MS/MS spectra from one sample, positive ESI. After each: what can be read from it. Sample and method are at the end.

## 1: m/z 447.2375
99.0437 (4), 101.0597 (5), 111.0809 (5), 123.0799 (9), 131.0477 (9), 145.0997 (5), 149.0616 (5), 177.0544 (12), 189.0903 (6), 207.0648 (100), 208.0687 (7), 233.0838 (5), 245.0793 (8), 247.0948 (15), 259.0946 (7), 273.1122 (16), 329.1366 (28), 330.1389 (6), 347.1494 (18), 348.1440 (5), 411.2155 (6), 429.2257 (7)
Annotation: C25H35O7+; most likely C25H34O7 as [M+H]+. No structure assigned. Eluted at 267 s.
Assigned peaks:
  m/z 99.0437 C5H7O2+
  m/z 101.0597 C5H9O2+
  m/z 111.0809 C7H11O+
  m/z 131.0477 C9H7O+
  m/z 145.0997 C11H13+
  m/z 177.0544 C10H9O3+
  m/z 189.0903 C12H13O2+
  m/z 207.0648 C11H11O4+
  m/z 245.0793 C14H13O4+
  m/z 247.0948 C14H15O4+
  m/z 259.0946 C15H15O4+
  m/z 273.1122 C16H17O4+
  m/z 329.1366 C19H21O5+
  m/z 347.1494 C19H23O6+
  m/z 411.2155 C25H31O5+ loss of 2 H2O
  m/z 429.2257 C25H33O6+ loss of H2O

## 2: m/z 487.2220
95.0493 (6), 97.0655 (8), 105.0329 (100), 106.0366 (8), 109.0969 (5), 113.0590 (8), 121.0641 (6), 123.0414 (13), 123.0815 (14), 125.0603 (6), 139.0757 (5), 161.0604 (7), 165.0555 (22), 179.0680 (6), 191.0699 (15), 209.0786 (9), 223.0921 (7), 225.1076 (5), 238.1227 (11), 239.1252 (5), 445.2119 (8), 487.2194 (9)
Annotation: C29H31N2O5+; most likely C29H30N2O5 as [M+H]+. No structure assigned. Class: Benzodioxoles. A better scan would help confirm this. Eluted at 268 s.
Assigned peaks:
  m/z 95.0493 C6H7O+
  m/z 97.0655 C6H9O+
  m/z 105.0329 C7H5O+
  m/z 113.0590 C6H9O2+
  m/z 121.0641 C8H9O+
  m/z 125.0603 C7H9O2+
  m/z 139.0757 C8H11O2+
  m/z 161.0604 C10H9O2+
  m/z 165.0555 C9H9O3+
  m/z 191.0699 C11H11O3+
  m/z 238.1227 C16H16NO+
  m/z 445.2119 C27H29N2O4+ loss of C2H2O
  m/z 487.2194 C29H31N2O5+ (precursor)
Chance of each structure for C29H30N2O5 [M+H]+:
  36% Chrysosporazine D, COc1cc(CC2CN(C(C)=O)C(Cc3ccccc3)CN2C(=O)c2ccccc2)cc2c1OCO2
  17% Chrysosporazine U, COc1cc(CC2CN(C(=O)c3ccccc3)C(Cc3ccccc3)CN2C(C)=O)cc2c1OCO2
  47% other

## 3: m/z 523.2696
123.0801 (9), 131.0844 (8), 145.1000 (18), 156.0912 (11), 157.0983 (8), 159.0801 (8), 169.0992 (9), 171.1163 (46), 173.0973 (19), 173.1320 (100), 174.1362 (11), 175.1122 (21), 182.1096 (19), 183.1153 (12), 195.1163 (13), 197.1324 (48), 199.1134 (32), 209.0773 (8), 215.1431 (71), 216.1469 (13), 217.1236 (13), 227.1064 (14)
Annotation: By mass alone: 173.1320 C13H17+, 171.1163 C13H15+. No confident formula. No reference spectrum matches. Eluted at 272 s.

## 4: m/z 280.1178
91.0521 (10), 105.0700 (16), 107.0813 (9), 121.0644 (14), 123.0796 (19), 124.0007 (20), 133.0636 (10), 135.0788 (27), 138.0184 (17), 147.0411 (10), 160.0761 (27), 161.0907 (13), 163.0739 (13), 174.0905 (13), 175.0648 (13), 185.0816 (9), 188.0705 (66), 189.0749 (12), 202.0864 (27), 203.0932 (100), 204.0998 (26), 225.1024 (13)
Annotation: Best ion formula, uncertain: C14H18NO5+. Eluted at 272 s.
Assigned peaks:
  m/z 105.0700 C8H9+
  m/z 121.0644 C8H9O+
  m/z 133.0636 C9H9O+
  m/z 135.0788 C9H11O+
  m/z 138.0184 C6H4NO3+
  m/z 160.0761 C10H10NO+
  m/z 163.0739 C10H11O2+
  m/z 174.0905 C11H12NO+
  m/z 185.0816 C9H13O4+ loss of C5H5NO
  m/z 188.0705 C11H10NO2+ loss of C3H8O3
  m/z 202.0864 C12H12NO2+ loss of C2H6O3
  m/z 204.0998 C12H14NO2+ loss of C2H4O3
Chance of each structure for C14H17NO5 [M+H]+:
  22% C=C1C(O)C2(C(=O)N1OC)C(=CCC)C=CC(=O)C2O
  4% CCC=C1C=CC(=O)C(O)C12C(=O)N(OC)C1(C)OC21
  74% other

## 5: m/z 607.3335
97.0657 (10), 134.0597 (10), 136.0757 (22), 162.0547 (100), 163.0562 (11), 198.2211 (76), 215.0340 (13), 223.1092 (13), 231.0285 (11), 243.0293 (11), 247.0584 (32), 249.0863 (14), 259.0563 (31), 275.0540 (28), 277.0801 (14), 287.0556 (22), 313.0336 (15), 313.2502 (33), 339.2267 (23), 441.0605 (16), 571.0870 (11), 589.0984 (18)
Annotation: By mass alone: 97.0657 C6H9O+. Candidate ion formulas, none certain: C30H47N4O9+, score 0.09. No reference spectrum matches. Eluted at 276 s.

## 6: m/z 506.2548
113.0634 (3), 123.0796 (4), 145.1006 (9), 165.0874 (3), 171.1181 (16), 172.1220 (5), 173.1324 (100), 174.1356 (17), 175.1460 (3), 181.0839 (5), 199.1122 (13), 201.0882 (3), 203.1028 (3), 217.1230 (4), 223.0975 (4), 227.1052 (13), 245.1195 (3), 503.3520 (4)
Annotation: By mass alone: 173.1324 C13H17+, 145.1006 C11H13+. No confident formula. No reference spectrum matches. Eluted at 279 s.

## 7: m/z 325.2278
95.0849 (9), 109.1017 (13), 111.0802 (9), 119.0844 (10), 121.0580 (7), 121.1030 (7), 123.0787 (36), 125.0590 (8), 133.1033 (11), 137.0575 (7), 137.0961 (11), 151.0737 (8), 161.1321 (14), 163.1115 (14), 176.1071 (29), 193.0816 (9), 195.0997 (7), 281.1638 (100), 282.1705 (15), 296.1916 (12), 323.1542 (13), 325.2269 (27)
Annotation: Best ion formula, uncertain: C21H29N2O+. Eluted at 312 s.
Assigned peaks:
  m/z 95.0849 C7H11+
  m/z 109.1017 C8H13+
  m/z 111.0802 C7H11O+
  m/z 119.0844 C9H11+
  m/z 137.0961 C9H13O+
  m/z 161.1321 C12H17+
  m/z 163.1115 C11H15O+
  m/z 176.1071 C11H14NO+
  m/z 281.1638 C18H21N2O+ loss of C3H8
  m/z 325.2269 C21H29N2O+ (precursor)

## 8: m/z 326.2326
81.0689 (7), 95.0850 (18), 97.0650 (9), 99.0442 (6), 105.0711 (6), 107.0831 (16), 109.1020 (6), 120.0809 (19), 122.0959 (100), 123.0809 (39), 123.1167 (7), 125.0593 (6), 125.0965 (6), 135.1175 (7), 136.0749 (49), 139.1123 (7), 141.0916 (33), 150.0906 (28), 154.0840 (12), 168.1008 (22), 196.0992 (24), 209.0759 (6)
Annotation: C18H32NO4+; most likely C18H31NO4 as [M+H]+. No structure assigned. Eluted at 318 s.
Assigned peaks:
  m/z 81.0689 C6H9+
  m/z 95.0850 C7H11+
  m/z 97.0650 C6H9O+
  m/z 99.0442 C5H7O2+
  m/z 109.1020 C8H13+
  m/z 120.0809 C8H10N+
  m/z 122.0959 C8H12N+
  m/z 123.1167 C9H15+
  m/z 125.0593 C7H9O2+
  m/z 125.0965 C8H13O+
  m/z 135.1175 C10H15+
  m/z 136.0749 C8H10NO+
  m/z 139.1123 C9H15O+
  m/z 141.0916 C8H13O2+
  m/z 150.0906 C9H12NO+
  m/z 168.1008 C9H14NO2+

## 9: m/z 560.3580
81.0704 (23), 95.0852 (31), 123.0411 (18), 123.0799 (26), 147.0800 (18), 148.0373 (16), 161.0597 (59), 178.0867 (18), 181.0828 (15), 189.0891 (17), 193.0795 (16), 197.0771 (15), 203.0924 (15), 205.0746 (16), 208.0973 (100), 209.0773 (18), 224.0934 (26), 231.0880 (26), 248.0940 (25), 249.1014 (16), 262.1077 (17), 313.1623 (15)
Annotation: Best ion formula, uncertain: C32H50NO7+. The call may need more than this one scan. Eluted at 366 s.
Assigned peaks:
  m/z 81.0704 C6H9+
  m/z 95.0852 C7H11+
  m/z 147.0800 C10H11O+
  m/z 161.0597 C10H9O2+
  m/z 178.0867 C10H12NO2+
  m/z 189.0891 C12H13O2+
  m/z 203.0924 C9H15O5+
  m/z 208.0973 C11H14NO3+
  m/z 262.1077 C14H16NO4+
  m/z 313.1623 C16H25O6+

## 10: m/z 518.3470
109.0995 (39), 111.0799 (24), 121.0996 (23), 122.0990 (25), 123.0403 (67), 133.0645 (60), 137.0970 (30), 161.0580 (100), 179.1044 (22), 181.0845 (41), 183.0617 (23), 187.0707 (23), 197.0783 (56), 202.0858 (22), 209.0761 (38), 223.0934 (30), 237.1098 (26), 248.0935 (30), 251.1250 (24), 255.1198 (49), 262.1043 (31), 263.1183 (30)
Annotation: By mass alone: 137.0970 C9H13O+. No confident formula. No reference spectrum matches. Eluted at 394 s.

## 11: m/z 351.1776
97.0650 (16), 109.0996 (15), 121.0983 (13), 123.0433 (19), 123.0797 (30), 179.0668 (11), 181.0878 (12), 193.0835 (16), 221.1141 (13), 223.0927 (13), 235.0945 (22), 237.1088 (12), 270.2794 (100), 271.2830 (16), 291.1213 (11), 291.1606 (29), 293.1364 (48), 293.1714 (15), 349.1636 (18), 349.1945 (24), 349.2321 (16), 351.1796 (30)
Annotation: Best ion formula, uncertain: C17H28NaO6+. The call may need more than this one scan. Eluted at 416 s.
Assigned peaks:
  m/z 97.0650 C6H9O+
  m/z 179.0668 C8H12NaO3+
  m/z 193.0835 C9H14NaO3+
  m/z 221.1141 C11H18NaO3+
  m/z 223.0927 C10H16NaO4+
  m/z 235.0945 C11H16NaO4+
  m/z 237.1088 C11H18NaO4+
  m/z 291.1213 C14H20NaO5+ loss of C3H8O
  m/z 291.1606 C17H23O4+ loss of H5NaO2
  m/z 293.1714 C15H26NaO4+ loss of C2H2O2
  m/z 351.1796 C17H28NaO6+ (precursor)

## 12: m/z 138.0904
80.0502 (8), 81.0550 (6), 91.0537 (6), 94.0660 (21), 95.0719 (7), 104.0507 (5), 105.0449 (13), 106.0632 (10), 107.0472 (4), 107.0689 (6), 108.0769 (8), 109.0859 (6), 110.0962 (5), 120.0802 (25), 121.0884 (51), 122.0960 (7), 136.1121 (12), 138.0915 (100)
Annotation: C8H12NO+; most likely C8H11NO as [M+H]+. No structure assigned. Eluted at 440 s.
Assigned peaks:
  m/z 80.0502 C5H6N+ loss of C3H6O
  m/z 91.0537 C7H7+ loss of CH5NO
  m/z 94.0660 C6H8N+ loss of C2H4O
  m/z 110.0962 C7H12N+ loss of CO
  m/z 120.0802 C8H10N+ loss of H2O
  m/z 138.0915 C8H12NO+ (precursor)

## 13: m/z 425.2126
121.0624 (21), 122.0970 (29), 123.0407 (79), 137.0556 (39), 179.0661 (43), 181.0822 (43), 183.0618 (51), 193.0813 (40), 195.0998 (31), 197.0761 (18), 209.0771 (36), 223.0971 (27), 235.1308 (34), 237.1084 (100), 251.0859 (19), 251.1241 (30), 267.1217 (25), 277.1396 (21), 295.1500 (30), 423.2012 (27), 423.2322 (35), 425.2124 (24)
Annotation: C20H34NaO8+; most likely C20H34O8 as [M+Na]+. No structure assigned. Eluted at 541 s.
Assigned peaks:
  m/z 121.0624 C6H10NaO+
  m/z 179.0661 C8H12NaO3+
  m/z 181.0822 C8H14NaO3+
  m/z 183.0618 C7H12NaO4+
  m/z 223.0971 C12H15O4+
  m/z 237.1084 C11H18NaO4+
  m/z 251.1241 C12H20NaO4+
  m/z 277.1396 C14H22NaO4+
  m/z 295.1500 C14H24NaO5+
  m/z 425.2124 C20H34NaO8+ (precursor)

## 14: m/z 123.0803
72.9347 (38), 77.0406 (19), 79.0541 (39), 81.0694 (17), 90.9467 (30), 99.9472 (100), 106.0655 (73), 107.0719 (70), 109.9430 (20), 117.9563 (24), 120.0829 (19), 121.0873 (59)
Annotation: Best ion formula, uncertain: C8H11O+. Eluted at 565 s.

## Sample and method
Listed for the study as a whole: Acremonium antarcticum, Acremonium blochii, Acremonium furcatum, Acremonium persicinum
MS platform: impact HD
Preparation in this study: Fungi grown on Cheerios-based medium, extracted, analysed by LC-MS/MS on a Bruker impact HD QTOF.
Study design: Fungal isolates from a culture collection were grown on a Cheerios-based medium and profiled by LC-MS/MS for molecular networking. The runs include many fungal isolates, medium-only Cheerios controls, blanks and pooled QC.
Method: LC-MS/MS, Bruker impact HD
Medium: Cheerios-based medium
Dataset: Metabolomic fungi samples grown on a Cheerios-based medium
